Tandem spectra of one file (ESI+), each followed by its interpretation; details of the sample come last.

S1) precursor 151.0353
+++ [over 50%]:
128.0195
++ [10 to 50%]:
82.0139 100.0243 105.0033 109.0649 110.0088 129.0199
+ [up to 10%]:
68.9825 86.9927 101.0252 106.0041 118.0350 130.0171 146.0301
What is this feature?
Reads as magnesium adduct ion (MgC5H7N2O2+). Retention time: 3.7 min.

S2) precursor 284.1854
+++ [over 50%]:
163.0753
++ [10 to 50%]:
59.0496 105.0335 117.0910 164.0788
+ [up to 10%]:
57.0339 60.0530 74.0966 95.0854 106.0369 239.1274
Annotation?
Tentative composition C15H26NO4+. Much of the strong signal is not assigned to this ion. Retention time: 3.9 min.

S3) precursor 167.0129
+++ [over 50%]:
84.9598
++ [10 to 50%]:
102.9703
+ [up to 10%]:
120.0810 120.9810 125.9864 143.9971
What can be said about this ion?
Likely inorganic or metal-containing ion. Retention time: 3.4 min.

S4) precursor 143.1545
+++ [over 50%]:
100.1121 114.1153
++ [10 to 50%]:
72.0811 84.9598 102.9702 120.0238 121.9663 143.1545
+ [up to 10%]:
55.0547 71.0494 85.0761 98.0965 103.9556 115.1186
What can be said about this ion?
Ion C8H19N2+, likely [M+H]+ of C8H18N2; structure open. Retention time: 3.7 min.
Fragment ions: 143.1545 = precursor; 100.1121 = C6H14N+ loss of C2H5N; 98.0965 = C6H12N+ loss of C2H7N; 85.0761 = C4H9N2+ loss of C4H10; 72.0811 = C4H10N+ loss of C4H9N; 55.0547 = C4H7+ loss of C4H12N2

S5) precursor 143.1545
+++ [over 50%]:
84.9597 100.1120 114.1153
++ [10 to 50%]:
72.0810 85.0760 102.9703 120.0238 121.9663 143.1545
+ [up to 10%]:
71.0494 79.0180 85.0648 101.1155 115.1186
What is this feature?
Ion C8H19N2+, likely [M+H]+ of C8H18N2; structure open. Retention time: 3.5 min.
Fragment ions: 143.1545 = precursor; 100.1120 = C6H14N+ loss of C2H5N; 85.0760 = C4H9N2+ loss of C4H10; 72.0810 = C4H10N+ loss of C4H9N

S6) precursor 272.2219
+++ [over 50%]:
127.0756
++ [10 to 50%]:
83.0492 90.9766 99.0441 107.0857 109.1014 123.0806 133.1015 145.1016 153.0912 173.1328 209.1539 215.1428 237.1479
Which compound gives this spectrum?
Ion C15H30NO3+, likely [M+NH4]+ of C15H26O3; structure open. Retention time: 3.4 min.
Fragment ions: 209.1539 = C13H21O2+ loss of C2H9NO; 173.1328 = C13H17+ loss of C2H13NO3; 145.1016 = C11H13+ loss of C4H17NO3; 133.1015 = C10H13+ loss of C5H17NO3; 127.0756 = C7H11O2+ loss of C8H19NO; 123.0806 = C8H11O+ loss of C7H19NO2; 109.1014 = C8H13+ loss of C7H17NO3; 107.0857 = C8H11+ loss of C7H19NO3; 99.0441 = C5H7O2+ loss of C10H23NO; 83.0492 = C5H7O+ loss of C10H23NO2

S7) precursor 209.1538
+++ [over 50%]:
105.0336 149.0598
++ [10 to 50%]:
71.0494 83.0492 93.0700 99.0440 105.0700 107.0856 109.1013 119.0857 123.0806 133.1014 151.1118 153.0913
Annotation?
Ion C13H21O2+, likely [M+H]+ of C13H20O2; structure open. Retention time: 3.4 min.
Fragment ions: 153.0913 = C9H13O2+ loss of C4H8; 151.1118 = C10H15O+ loss of C3H6O; 133.1014 = C10H13+ loss of C3H8O2; 123.0806 = C8H11O+ loss of C5H10O; 119.0857 = C9H11+ loss of C4H10O2; 109.1013 = C8H13+ loss of C5H8O2; 107.0856 = C8H11+ loss of C5H10O2; 105.0700 = C8H9+ loss of C5H12O2; 105.0336 = C7H5O+ loss of C6H16O; 99.0440 = C5H7O2+ loss of C8H14; 93.0700 = C7H9+ loss of C6H12O2; 83.0492 = C5H7O+ loss of C8H14O; 71.0494 = C4H7O+ loss of C9H14O
Structure candidates for C13H20O2 [M+H]+, most likely first: 0.11 CC(=O)C=CC12OC1(C)CCCC2(C)C; 0.06 CC1=CC(=O)CC(C)(C)C1C=CC(C)O; 0.83 something else

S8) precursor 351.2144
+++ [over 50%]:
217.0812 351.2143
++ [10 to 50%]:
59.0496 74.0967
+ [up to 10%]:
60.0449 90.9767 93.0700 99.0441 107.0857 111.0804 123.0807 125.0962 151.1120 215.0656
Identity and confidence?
Tentative composition C18H32NaO5+. This ion alone may not settle the call. Retention time: 3.6 min.

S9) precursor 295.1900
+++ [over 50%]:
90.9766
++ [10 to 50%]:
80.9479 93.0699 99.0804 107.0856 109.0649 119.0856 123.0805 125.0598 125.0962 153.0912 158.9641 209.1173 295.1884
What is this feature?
Tentative composition C17H27O4+. Retention time: 3.8 min.
Fragment ions: 295.1884 = precursor; 209.1173 = C12H17O3+ loss of C5H10O; 153.0912 = C9H13O2+ loss of C8H14O2; 125.0962 = C8H13O+ loss of C9H14O3; 125.0598 = C7H9O2+ loss of C10H18O2; 123.0805 = C8H11O+ loss of C9H16O3; 119.0856 = C9H11+ loss of C8H16O4; 109.0649 = C7H9O+ loss of C10H18O3; 107.0856 = C8H11+ loss of C9H16O4; 99.0804 = C6H11O+ loss of C11H16O3; 93.0699 = C7H9+

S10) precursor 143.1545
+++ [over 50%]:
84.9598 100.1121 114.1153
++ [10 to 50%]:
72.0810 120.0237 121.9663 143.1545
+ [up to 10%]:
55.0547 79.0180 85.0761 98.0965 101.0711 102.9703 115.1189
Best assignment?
Ion C8H19N2+, likely [M+H]+ of C8H18N2; structure open. Retention time: 3.9 min.
Fragment ions: 143.1545 = precursor; 100.1121 = C6H14N+ loss of C2H5N; 98.0965 = C6H12N+ loss of C2H7N; 85.0761 = C4H9N2+ loss of C4H10; 72.0810 = C4H10N+ loss of C4H9N; 55.0547 = C4H7+ loss of C4H12N2

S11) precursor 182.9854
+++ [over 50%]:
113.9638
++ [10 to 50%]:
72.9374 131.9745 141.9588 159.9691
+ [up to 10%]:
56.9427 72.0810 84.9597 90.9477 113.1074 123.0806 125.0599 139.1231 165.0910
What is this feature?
Likely inorganic or metal-containing ion. Retention time: 3.6 min.

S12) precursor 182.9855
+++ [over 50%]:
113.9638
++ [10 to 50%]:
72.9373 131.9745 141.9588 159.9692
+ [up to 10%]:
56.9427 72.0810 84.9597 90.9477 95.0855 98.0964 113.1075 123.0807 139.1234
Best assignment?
Likely inorganic or metal-containing ion. Retention time: 3.7 min.

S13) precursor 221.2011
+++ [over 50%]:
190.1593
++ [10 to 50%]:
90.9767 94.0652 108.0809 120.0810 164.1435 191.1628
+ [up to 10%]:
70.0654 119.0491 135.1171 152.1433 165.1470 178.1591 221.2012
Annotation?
Ion C14H25N2+, likely [M+H]+ of C14H24N2; structure open. Retention time: 3.5 min.
Fragment ions: 221.2012 = precursor; 190.1593 = C13H20N+ loss of CH5N; 178.1591 = C12H20N+ loss of C2H5N; 164.1435 = C11H18N+ loss of C3H7N; 152.1433 = C10H18N+ loss of C4H7N; 120.0810 = C8H10N+ loss of C6H15N; 108.0809 = C7H10N+ loss of C7H15N; 94.0652 = C6H8N+ loss of C8H17N

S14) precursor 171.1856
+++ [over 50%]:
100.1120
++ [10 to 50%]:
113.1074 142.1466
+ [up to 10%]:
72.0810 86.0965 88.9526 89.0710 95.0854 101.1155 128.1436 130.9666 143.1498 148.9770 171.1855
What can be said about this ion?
Ion C10H23N2+, likely [M+H]+ of C10H22N2; structure open. Retention time: 3.5 min.
Fragment ions: 171.1855 = precursor; 128.1436 = C8H18N+ loss of C2H5N; 113.1074 = C6H13N2+ loss of C4H10; 100.1120 = C6H14N+ loss of C4H9N; 72.0810 = C4H10N+ loss of C6H13N
Structure candidates for C10H22N2 [M+H]+, most likely first: 0.14 N,N,N',N'-tetraethylethene-1,2-diamine, CCN(C=CN(CC)CC)CC; 0.86 something else

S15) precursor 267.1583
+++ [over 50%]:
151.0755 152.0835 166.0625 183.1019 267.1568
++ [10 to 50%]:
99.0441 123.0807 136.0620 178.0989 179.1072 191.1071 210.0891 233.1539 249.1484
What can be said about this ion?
Neutral losses: H2O to 249.1484. Tentative formulas, best first: C15H23O4+, score 0.80. Assuming C15H23O4+: fragments: 249.1484 C15H21O3+, 191.1071 C12H15O2+, 183.1019 C10H15O3+, 179.1072 C11H15O2+, 151.0755 C9H11O2+, 123.0807 C8H11O+, 99.0441 C5H7O2+. Retention time: 3.3 min.

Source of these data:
Source: Homo sapiens
Mass spectrometer: Q Exactive
Study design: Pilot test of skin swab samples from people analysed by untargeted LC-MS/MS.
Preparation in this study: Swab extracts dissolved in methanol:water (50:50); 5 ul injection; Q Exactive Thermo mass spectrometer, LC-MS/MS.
Material: skin swab
Extract: methanol:water (50:50)
Method: Q Exactive, LC-MS/MS
Study: CMI Loreal pilot swab samples test
